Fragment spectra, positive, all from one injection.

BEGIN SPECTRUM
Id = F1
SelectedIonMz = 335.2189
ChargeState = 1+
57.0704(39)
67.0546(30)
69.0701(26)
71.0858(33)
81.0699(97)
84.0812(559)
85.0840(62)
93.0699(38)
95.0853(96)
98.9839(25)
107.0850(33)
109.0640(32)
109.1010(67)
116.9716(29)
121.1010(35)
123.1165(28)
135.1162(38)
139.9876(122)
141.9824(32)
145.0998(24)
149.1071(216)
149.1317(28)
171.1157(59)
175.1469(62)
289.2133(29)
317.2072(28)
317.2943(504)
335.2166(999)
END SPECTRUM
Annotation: Low-mass fragments fit 149.1071 C9H13N2+, 121.1010 C9H13+, 109.1010 C8H13+, 95.0853 C7H11+, 93.0699 C7H9+, 84.0812 C5H10N+, 81.0699 C6H9+, 71.0858 C5H11+, 67.0546 C5H7+. Eluted at 13.1 min.

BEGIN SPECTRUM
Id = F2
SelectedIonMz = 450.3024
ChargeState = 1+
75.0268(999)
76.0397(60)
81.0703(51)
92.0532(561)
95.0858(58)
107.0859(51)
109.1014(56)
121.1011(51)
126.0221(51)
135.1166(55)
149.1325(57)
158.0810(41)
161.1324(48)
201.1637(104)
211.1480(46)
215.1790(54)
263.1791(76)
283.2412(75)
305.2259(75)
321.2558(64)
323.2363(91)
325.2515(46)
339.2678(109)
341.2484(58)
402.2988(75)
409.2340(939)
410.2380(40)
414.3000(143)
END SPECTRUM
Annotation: Low-mass fragments fit 149.1325 C11H17+, 135.1166 C10H15+, 121.1011 C9H13+, 109.1014 C8H13+, 107.0859 C8H11+, 95.0858 C7H11+, 81.0703 C6H9+, 76.0397 C2H6NO2+. Eluted at 13.2 min.

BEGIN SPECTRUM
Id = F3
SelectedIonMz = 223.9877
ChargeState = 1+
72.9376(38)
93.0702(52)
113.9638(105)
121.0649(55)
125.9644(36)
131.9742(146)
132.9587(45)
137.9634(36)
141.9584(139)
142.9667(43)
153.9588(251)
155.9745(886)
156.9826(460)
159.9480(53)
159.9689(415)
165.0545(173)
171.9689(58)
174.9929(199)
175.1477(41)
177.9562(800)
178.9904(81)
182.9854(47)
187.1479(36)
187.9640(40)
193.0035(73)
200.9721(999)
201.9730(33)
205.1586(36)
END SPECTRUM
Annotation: Likely inorganic or metal-containing ion. Estimated probability 0.80. Eluted at 13.2 min.

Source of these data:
Species: Mus musculus
Treatment: high-fat diet
Study: The effect of Hyperoside in High-fat Fed mus on Metabolism
